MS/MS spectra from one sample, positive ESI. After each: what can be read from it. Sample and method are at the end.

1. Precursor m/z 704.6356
135.1154:4 175.1416:2 184.0711:5 383.3658:100[C28H47+]
Annotation: [M+NH4]+ of C48H78O2; a weak lead is CCCCCC=CCC=CCC=CCCCCCCC(=O)OC1CCC2(C)C(=CCC3C2CCC2(C)C(C(C)C=CC(C)C(C)C)CCC32)C1 or something close to it. Confidence 0.64. It comes off at 10.6 min.
Structure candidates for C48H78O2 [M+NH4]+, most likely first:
CCCCCC=CCC=CCC=CCCCCCCC(=O)OC1CCC2(C)C(=CCC3C2CCC2(C)C(C(C)C=CC(C)C(C)C)CCC32)C1 0.64
something else 0.36

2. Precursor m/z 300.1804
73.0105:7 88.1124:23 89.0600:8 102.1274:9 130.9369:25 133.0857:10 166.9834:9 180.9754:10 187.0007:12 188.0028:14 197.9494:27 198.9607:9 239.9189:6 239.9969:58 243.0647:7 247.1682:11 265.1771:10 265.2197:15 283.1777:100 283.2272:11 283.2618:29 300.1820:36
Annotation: Ion formula probably C15H26NO5+. It comes off at 12.2 min.

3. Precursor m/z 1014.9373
263.2375:1[C18H31O+] 573.5112:1 575.4835:1 577.5291:1 601.5040:3[C38H67NO4+•] 601.5304:6 603.5396:3 691.6525:1 713.6283:1 713.6740:1 715.6607:15[C47H87O4+] 717.6802:10 719.6837:1 741.6707:3[C49H89O4+] 743.6768:1 769.7037:1[C51H93O4+] 879.7442:1 979.9180:1 997.0423:1 997.8969:2 997.9391:1 1014.9403:100[C65H124NO6+ (precursor)]
Annotation: Ion formula probably C65H124NO6+. This scan alone may not settle the call. Confidence 0.82. It comes off at 11.7 min.

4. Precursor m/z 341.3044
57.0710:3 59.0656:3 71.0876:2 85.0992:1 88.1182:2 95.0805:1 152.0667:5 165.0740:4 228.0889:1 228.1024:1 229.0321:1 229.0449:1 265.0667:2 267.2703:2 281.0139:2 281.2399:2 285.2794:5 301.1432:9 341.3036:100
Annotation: Ion formula probably C21H41O3+. This scan alone may not settle the call. It comes off at 8.5 min.

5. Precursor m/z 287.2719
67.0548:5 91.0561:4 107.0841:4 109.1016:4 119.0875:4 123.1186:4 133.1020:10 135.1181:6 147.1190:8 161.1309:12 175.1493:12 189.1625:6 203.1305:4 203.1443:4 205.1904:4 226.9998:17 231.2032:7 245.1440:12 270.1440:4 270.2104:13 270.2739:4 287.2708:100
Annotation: By mass alone: 109.1016 C8H13+, 67.0548 C5H7+. It comes off at 10.9 min.

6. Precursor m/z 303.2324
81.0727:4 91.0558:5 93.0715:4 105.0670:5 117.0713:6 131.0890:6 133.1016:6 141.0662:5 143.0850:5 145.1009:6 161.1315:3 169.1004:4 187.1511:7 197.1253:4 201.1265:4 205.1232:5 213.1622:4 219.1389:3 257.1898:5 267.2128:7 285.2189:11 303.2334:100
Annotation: Precursor loses C2H6O to 257.1898. By mass alone: 161.1315 C12H17+, 145.1009 C11H13+, 143.0850 C11H11+, 133.1016 C10H13+. It comes off at 9.1 min.

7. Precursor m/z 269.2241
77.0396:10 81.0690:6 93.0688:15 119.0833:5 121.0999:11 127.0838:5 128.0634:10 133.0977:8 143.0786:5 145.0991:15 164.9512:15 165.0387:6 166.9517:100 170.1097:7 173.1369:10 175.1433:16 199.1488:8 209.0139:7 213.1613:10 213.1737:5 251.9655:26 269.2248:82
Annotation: By mass alone: 93.0688 C7H9+, 81.0690 C6H9+. It comes off at 9.1 min.

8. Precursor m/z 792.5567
88.1105:42 129.1048:22 184.0738:61[C5H15NO4P+] 310.3049:100 385.2778:23 451.2711:17 491.3722:60[C30H51O5+] 493.3758:77[C29H51NO5+•] 493.4052:74[C34H53O2+] 519.3973:59[C32H56O3P+] 519.4213:23 577.5255:19 603.5101:25 603.5385:45 607.5516:53 651.5151:26 732.5971:22 774.5484:17 775.5662:17 775.6083:17 775.6413:25 775.6797:45
Annotation: Ion formula probably C45H79NO8P+. Confidence 0.76. It comes off at 8.6 min.

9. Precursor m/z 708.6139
59.0628:100 263.2375:4[C18H31O+] 264.2685:7[C18H34N+] 409.3294:39[C25H45O4+] 411.3462:73[C25H47O4+] 435.3467:53[C27H47O4+] 437.3621:13[C27H49O4+] 463.3788:18[C29H51O4+] 465.3968:3 491.4090:14[C31H55O4+] 519.4428:15 547.4733:17[C35H63O4+] 575.5022:61[C37H67O4+] 603.5361:14 614.6346:3 632.6349:37 650.6406:8 673.5781:3 706.4513:4
Annotation: Composition C43H82NO6+; not identified further. Confidence 0.97. It comes off at 8.9 min.

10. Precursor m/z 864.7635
261.2210:4[C18H29O+] 313.2780:2 549.4907:5 551.5045:20[C35H67O4+] 563.4659:2 564.4727:3 565.4805:7[C35H65O5+] 567.4865:2 573.4881:24 575.5068:4 576.5058:3 577.5176:10[C37H69O4+] 579.5219:2 590.4999:3[C33H68NO7+] 591.4908:9 603.5287:2 619.5273:3[C39H71O5+] 811.7256:8 829.7301:57[C53H97O6+] 846.7435:2 847.7153:3 864.7605:100[C53H102NO7+ (precursor)]
Annotation: Likely formula C53H98O7 ([M+NH4]+, ion C53H102NO7+). Confidence 0.79. It comes off at 9.3 min.

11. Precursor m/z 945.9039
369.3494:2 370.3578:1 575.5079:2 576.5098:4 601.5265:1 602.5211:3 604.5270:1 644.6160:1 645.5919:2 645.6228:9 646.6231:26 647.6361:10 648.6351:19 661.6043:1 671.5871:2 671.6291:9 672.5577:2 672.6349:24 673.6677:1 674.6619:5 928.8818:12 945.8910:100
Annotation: Ion formula probably C61H118NO5+. What was isolated is the M+1 isotope of that ion. It comes off at 11.4 min.

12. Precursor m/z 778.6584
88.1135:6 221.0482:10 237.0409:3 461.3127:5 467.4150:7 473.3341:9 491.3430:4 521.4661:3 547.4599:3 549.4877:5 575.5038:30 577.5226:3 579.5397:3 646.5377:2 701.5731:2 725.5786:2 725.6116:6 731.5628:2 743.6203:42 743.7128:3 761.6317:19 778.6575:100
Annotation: Precursor loses NH3 to 761.6317, H2O + NH3 to 743.6203. It comes off at 8.9 min.

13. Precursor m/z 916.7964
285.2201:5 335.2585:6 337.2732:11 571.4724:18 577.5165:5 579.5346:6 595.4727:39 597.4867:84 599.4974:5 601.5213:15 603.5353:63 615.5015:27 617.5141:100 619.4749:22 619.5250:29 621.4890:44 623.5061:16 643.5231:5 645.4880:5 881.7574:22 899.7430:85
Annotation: Likely formula C57H102O7 ([M+NH4]+, ion C57H106NO7+). It comes off at 9.6 min.

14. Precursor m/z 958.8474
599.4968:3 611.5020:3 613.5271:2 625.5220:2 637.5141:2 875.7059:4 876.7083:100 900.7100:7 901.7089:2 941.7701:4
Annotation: Ion formula probably C60H112NO7+. This ion alone may not settle the call. It comes off at 10.0 min.

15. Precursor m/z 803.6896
59.0627:7 301.1380:2 413.2661:88[C26H37O4+] 547.3616:2 597.4815:4[C34H65N2O6+] 743.4662:3 803.6818:100[C49H91N2O6+ (precursor)]
Annotation: Ion formula probably C49H91N2O6+. This ion alone may not settle the call. Confidence 0.88. It comes off at 9.3 min.

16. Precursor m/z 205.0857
63.9340:2 65.0398:5 119.9787:3 121.0282:6[C7H5O2+] 122.9410:4 127.9549:5 144.0786:3 146.0638:3 149.0233:100[C8H5O3+] 163.9658:11 169.9678:4 170.9671:4 186.9887:5 187.9965:4 188.0761:5 205.0867:9[C12H13O3+ (precursor)]
Annotation: [M+H-H2O]+ of C12H14O4; probably Monobutyl phthalate, CCCCOC(=O)c1ccccc1C(=O)O or a near isomer. Class: Benzene and substituted derivatives. Confidence 0.83. It comes off at 11.1 min.
Structure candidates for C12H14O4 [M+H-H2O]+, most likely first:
Monobutyl phthalate, CCCCOC(=O)c1ccccc1C(=O)O 0.39
something else 0.61

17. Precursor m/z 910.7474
277.2161:6[C18H29O2+] 547.4733:4 549.4901:18[C38H63NO+•] 573.4927:6 575.5032:10[C37H67O4+] 589.4790:5[C37H65O5+] 591.4566:5 593.4701:3 595.4714:4[C39H63O4+] 597.4824:5 599.5055:24 601.5208:19[C42H67NO+•] 611.4705:21 613.4816:54[C39H65O5+] 615.4982:13[C39H67O5+] 619.4819:5 621.4978:5 835.6772:3 875.7194:58 893.7233:100[C57H97O7+] 907.7842:4 907.8501:4
Annotation: Likely formula C57H96O7 ([M+NH4]+, ion C57H100NO7+). Confidence 0.94. It comes off at 9.0 min.

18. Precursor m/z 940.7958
267.2109:2 285.2213:5[C20H29O+] 339.2902:2 577.5182:8[C37H69O4+] 601.5192:2 603.5338:40[C39H71O4+] 605.5510:3 621.4928:5 623.5020:14[C41H67O4+] 625.5221:3 662.5513:2 905.7600:90[C59H101O6+] 922.7894:2 923.7626:3 940.7951:100[C59H106NO7+ (precursor)]
Annotation: Ion formula probably C59H106NO7+. It comes off at 9.4 min.

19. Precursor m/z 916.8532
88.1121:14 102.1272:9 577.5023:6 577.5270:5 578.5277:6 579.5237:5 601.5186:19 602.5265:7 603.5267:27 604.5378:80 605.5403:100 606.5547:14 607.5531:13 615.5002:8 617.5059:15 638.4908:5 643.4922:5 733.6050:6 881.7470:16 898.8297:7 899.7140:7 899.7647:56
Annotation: By mass alone: 102.1272 C6H16N+, 88.1121 C5H14N+. It comes off at 10.0 min.

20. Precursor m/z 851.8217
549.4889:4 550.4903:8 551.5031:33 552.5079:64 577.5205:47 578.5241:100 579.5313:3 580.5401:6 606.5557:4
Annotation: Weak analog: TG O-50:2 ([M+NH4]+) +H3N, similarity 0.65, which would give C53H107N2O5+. It comes off at 10.6 min.

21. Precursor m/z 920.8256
467.3704:5[C28H51O5+] 575.5020:10[C37H67O4+] 577.5272:5 599.4929:8 601.5190:60 603.5323:100[C39H71O4+] 604.5400:9 605.5482:58[C39H73O4+] 619.5222:8 620.5354:17[C39H72O5+•] 621.5304:17[C38H71NO5+•] 621.5562:6 623.5024:4 625.5034:10[C37H69O7+] 626.5193:7 646.5228:6 745.6209:4 764.6375:6[C46H86NO7+] 885.7920:71[C57H105O6+] 897.6768:4 903.7244:10 903.7806:18
Annotation: Ion formula probably C57H110NO7+. It comes off at 9.7 min.

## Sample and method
Run type: pooled QC
Method: reversed-phase LC-MS QTOF positive mode
Project: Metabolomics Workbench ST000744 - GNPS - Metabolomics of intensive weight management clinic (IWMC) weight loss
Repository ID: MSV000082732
